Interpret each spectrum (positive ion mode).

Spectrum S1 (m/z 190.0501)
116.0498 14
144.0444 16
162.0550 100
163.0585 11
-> Likely Kynurenic acid, O=C(O)c1cc(=O)c2ccccc2[nH]1 (C10H7NO3, [M+H]+). Likely class: Quinolines and derivatives. (p = 0.80). It comes off at 62 s.
Annotated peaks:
116.0498 C8H6N+ (loss of C2H2O3)
144.0444 C9H6NO+ (loss of CH2O2)
162.0550 C9H8NO2+ (loss of CO)
Ranked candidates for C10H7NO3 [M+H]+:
80% Kynurenic acid, O=C(O)c1cc(=O)c2ccccc2[nH]1
5% 8-hydroxy-2-quinolinecarboxylic acid, O=C(O)c1ccc2cccc(O)c2n1
15% other

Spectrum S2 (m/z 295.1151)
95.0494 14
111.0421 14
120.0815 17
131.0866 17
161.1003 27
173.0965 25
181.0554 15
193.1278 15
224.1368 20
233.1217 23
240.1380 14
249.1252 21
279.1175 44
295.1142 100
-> Low-mass fragments fit 95.0494 C6H7O+. No formula scored well. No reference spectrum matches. It comes off at 132 s.

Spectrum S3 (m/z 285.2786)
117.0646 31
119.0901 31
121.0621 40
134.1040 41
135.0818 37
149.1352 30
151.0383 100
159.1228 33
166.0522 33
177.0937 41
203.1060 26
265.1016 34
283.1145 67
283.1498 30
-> Ion formula probably C18H37O2+. Much of the strong signal is not assigned to this ion. It comes off at 114 s.

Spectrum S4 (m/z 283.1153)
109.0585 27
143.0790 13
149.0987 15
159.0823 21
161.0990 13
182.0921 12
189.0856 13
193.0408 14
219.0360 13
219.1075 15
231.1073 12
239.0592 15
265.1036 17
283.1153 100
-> Ion formula probably C12H20NaO6+. A better scan would help confirm this. Much of the strong signal is not assigned to this ion. It comes off at 99 s.

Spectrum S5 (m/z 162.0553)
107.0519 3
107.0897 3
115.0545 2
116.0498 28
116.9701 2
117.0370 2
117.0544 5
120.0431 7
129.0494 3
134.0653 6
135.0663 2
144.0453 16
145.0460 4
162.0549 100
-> Ion formula C9H8NO2+; adduct and structure open. A better scan would help confirm this. It comes off at 73 s.

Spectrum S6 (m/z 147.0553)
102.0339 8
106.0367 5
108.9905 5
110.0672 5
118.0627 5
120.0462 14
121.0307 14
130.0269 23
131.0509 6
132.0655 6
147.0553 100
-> Likely formula C8H6N2O ([M+H]+, ion C8H7N2O+). It comes off at 82 s.

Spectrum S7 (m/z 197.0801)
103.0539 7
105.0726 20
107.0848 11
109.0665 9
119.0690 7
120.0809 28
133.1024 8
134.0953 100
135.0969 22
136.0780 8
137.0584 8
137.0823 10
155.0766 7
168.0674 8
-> Low-mass fragments fit 120.0809 C8H10N+, 107.0848 C8H11+, 103.0539 C8H7+. Often a marker: 120.0809 (phenylalanine immonium); isomers are possible. No formula scored well. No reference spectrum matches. It comes off at 66 s.

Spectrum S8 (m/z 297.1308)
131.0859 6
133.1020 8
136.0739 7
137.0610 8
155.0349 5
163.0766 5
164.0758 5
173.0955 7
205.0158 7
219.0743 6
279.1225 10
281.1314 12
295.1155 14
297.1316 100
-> Ion formula probably C13H22NaO6+. A better scan would help confirm this. It comes off at 130 s.

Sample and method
Sample origin: Atta texana
Instrument: maXis
Study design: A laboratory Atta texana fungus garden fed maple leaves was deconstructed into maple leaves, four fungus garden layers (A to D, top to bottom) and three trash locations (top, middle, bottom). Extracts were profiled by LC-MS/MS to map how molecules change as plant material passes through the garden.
This injection: method: C18 reversed phase LC, maXis Q-TOF, ESI positive; material: fungus garden; extract: dichloromethane-methanol (2:1); setting: fungus garden layer C
Data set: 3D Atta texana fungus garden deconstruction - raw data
Keywords: Atta texana, Fungus-growing Atta texana
